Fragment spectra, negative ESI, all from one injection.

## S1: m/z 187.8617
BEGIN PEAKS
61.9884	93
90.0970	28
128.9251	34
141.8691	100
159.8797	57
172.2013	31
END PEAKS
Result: Likely inorganic or metal-containing ion. A better scan would help confirm this. Retention 25.0 min. Collision energy 53.

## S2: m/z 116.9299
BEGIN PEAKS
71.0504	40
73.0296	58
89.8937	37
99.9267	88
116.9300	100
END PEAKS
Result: Likely inorganic or metal-containing ion. A better scan would help confirm this. The spectrum may be mixed. Retention 25.0 min. Collision energy 53.

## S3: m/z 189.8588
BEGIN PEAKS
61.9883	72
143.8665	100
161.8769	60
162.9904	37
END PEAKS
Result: Likely inorganic or metal-containing ion. A better scan would help confirm this. Retention 25.1 min. Collision energy 53.

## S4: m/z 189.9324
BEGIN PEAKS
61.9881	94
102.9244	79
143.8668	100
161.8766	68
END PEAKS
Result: Likely inorganic or metal-containing ion. The spectrum may be mixed. Retention 25.1 min. Collision energy 53.

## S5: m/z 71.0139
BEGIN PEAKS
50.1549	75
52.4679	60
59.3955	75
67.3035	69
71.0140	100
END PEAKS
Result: Ion formula probably C3H3O2-. Another ion of the same compound would help confirm this. Some main peaks are unassigned, so the spectrum may be mixed. Retention 25.1 min. Collision energy 53.

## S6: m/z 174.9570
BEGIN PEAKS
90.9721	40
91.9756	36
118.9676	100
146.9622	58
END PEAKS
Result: Likely inorganic or metal-containing ion. A better scan would help confirm this. Retention 25.1 min. Collision energy 53.

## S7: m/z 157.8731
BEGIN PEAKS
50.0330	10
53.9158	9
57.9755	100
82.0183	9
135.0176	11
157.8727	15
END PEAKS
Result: Likely inorganic or metal-containing ion. A better scan would help confirm this. Retention 25.2 min. Collision energy 53.

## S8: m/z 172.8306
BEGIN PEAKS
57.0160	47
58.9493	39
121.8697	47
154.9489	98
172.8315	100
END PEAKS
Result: Likely inorganic or metal-containing ion. Retention 25.3 min. Collision energy 53.

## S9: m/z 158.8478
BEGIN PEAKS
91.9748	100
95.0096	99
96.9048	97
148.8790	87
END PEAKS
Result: Likely inorganic or metal-containing ion. Retention 25.3 min. Collision energy 53.

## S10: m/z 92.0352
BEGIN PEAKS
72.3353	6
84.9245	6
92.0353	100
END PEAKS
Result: Ion formula probably C2H6NO3-. A better scan would help confirm this. Retention 25.3 min. Collision energy 53.

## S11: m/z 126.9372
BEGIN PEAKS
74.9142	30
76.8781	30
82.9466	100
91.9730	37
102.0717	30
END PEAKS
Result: Likely inorganic or metal-containing ion. Retention 25.5 min. Collision energy 53.

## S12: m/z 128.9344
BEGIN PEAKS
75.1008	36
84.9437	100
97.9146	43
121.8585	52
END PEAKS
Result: Likely inorganic or metal-containing ion. The spectrum may be mixed. Retention 25.5 min. Collision energy 53.

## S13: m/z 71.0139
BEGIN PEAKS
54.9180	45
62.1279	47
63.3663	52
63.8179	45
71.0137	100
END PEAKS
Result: Ion formula probably C3H3O2-. Another ion of the same compound would help confirm this. Some main peaks are unassigned, so the spectrum may be mixed. Retention 25.5 min. Collision energy 53.

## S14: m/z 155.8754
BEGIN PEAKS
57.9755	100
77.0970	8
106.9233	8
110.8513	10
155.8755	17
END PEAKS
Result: Likely inorganic or metal-containing ion. Retention 25.6 min. Collision energy 53.

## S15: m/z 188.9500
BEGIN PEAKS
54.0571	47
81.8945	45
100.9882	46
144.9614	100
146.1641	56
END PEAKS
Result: Likely inorganic or metal-containing ion. Retention 25.6 min. Collision energy 53.

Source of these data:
Organism: Rattus norvegicus
Instrument: Thermo Q Exactive Orbitrap
Material: serum
Health: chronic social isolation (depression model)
Time: 3 weeks treatment
Treatment: vehicle (saline)
Sample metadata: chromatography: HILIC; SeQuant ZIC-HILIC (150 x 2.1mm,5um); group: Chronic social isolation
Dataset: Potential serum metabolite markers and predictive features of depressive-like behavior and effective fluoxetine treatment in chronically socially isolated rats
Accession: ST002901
